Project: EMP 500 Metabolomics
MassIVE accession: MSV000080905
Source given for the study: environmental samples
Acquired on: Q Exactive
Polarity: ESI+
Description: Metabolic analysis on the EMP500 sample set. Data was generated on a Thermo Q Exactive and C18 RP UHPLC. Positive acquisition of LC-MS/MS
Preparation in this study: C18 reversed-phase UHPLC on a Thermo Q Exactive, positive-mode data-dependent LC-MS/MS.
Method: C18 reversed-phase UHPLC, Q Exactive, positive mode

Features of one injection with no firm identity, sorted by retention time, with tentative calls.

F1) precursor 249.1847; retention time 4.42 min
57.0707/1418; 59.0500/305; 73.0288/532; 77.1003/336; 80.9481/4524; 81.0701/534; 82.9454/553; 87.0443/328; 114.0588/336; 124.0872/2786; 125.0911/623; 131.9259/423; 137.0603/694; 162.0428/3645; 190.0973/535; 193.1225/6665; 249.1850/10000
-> The ion is C16H25O2+. This scan alone may not settle the call.

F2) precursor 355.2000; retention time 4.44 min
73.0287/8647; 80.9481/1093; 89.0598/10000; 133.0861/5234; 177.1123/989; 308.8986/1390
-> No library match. Formula: undetermined. By mass alone: 89.0598 C4H9O2+, 73.0287 C3H5O2+. Often a marker: 89.0598 (polyethylene glycol unit); isomers are possible.

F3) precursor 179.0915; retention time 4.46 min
56.9652/1151; 73.0287/10000 = C3H5O2+; 89.0597/1183 = C4H9O2+ (C3H6O3 lost); 97.9915/584; 113.9639/415; 119.0494/927; 155.9752/425
-> Best ion formula, uncertain: C7H15O5+. Confidence 0.63.
Candidates for C7H14O5 [M+H]+, with the chance of each: 40% 2-[2-(2-hydroxyethoxy)ethoxy]ethyl formate, O=COCCOCCOCCO; 60% not listed

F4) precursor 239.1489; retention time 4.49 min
73.0287/2185 = C3H5O2+; 89.0598/10000 = C4H9O2+; 133.0859/4255; 195.1228/1331 = C8H19O5+ (C2H4O lost); 239.1495/799 = C10H23O6+ precursor
-> [M+H]+ of C10H22O6, probably pentaethylene glycol, OCCOCCOCCOCCOCCO. Class: Organooxygen compounds. Confidence 0.88.
Candidates for C10H22O6 [M+H]+, with the chance of each: 88% pentaethylene glycol, OCCOCCOCCOCCOCCO; 12% not listed

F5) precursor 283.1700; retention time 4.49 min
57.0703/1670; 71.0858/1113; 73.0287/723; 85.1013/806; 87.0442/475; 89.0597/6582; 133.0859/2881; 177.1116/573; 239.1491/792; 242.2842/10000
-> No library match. Formula: undetermined. By mass alone: 89.0597 C4H9O2+, 85.1013 C6H13+, 73.0287 C3H5O2+, 71.0858 C5H11+, 57.0703 C4H9+. Often a marker: 89.0597 (polyethylene glycol unit); isomers are possible.

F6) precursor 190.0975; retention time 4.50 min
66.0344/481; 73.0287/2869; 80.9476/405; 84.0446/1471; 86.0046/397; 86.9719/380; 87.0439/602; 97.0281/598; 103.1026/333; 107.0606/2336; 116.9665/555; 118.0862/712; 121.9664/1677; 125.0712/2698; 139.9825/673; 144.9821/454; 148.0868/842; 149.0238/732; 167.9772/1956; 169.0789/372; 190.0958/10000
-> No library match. Formula: undetermined. Precursor loses C2H2O to 148.0868. By mass alone: 148.0868 C8H10N3+, 107.0606 C6H7N2+, 84.0446 C4H6NO+, 66.0344 C4H4N+. Often a marker: 84.0446 (glutamate or glutamine fragment); isomers are possible.

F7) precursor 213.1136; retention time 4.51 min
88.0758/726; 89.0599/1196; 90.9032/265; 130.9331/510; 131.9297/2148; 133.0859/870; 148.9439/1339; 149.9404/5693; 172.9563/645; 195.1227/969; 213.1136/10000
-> Likely inorganic or metal-containing ion. This scan alone may not settle the call. Confidence 0.78.

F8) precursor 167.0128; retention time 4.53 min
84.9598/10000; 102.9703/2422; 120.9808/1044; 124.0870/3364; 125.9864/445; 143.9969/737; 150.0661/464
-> Likely calcium adduct ion: CaC5H7N2O2+. Confidence 0.89.

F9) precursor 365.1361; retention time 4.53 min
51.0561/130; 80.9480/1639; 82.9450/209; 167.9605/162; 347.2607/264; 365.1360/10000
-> Best ion formula, uncertain: C20H22NaO5+. This scan alone may not settle the call.

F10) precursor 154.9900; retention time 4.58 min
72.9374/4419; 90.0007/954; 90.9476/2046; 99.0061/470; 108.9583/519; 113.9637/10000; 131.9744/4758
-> Likely inorganic or metal-containing ion. Confidence 0.80.

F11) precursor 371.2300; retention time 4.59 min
73.0287/1061 = C3H5O2+; 87.0441/579 = C4H7O2+; 89.0598/10000 = C4H9O2+; 133.0860/5576; 177.1123/1520 = C8H17O4+; 327.2010/489 = C14H31O8+ (C2H4O lost)
-> Likely Octaethylene glycol, OCCOCCOCCOCCOCCOCCOCCOCCO or a close isomer (C16H34O9, [M+H]+). Confidence 0.77.
Candidates for C16H34O9 [M+H]+, with the chance of each: 46% Octaethylene glycol, OCCOCCOCCOCCOCCOCCOCCOCCO; 54% not listed

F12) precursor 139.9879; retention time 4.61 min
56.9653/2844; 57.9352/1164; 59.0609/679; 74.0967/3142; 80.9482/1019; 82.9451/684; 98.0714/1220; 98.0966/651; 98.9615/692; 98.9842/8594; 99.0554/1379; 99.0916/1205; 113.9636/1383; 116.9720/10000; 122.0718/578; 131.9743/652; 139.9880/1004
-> Likely inorganic or metal-containing ion. This scan alone may not settle the call. Confidence 0.78.

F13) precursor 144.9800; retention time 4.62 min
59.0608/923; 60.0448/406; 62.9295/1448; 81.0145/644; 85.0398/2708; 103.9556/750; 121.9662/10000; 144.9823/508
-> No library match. Formula: undetermined.

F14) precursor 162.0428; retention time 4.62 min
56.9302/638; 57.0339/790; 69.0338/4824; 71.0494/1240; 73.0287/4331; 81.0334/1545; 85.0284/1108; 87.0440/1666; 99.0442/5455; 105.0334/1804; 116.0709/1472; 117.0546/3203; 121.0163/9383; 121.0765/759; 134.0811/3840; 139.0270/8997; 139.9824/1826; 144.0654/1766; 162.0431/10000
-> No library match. Formula: undetermined. By mass alone: 99.0442 C5H7O2+, 87.0440 C4H7O2+, 85.0284 C4H5O2+, 81.0334 C5H5O+, 71.0494 C4H7O+, 69.0338 C4H5O+, 57.0339 C3H5O+.

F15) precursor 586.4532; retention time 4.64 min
57.0704/1824 = C4H9+; 71.0858/1439 = C5H11+; 73.0650/428 = C4H9O+; 85.1013/1622 = C6H13+; 89.0598/10000 = C4H9O2+; 133.0859/4187; 177.1120/1254 = C8H17O4+; 348.3601/444; 386.7212/407
-> Tentatively CCCCCCCCCCCOCCOCCOCCOCCOCCOCCOCCOCCOCCO or a related isomer (C29H60O10, [M+NH4]+). Class: Organooxygen compounds. Confidence 0.53.
Candidates for C29H60O10 [M+NH4]+, with the chance of each: 53% CCCCCCCCCCCOCCOCCOCCOCCOCCOCCOCCOCCOCCO; 47% not listed

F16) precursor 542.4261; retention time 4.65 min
57.0706/1317 = C4H9+; 71.0858/2076 = C5H11+; 85.1015/1509 = C6H13+; 87.0444/407 = C4H7O2+; 89.0597/10000 = C4H9O2+; 133.0860/5684; 177.1127/1259 = C8H17O4+
-> Tentatively CCCCCCCCCCCOCCOCCOCCOCCOCCOCCOCCOCCO or a related isomer (C27H56O9, [M+NH4]+). Confidence 0.60.
Candidates for C27H56O9 [M+NH4]+, with the chance of each: 60% CCCCCCCCCCCOCCOCCOCCOCCOCCOCCOCCOCCO; 40% not listed
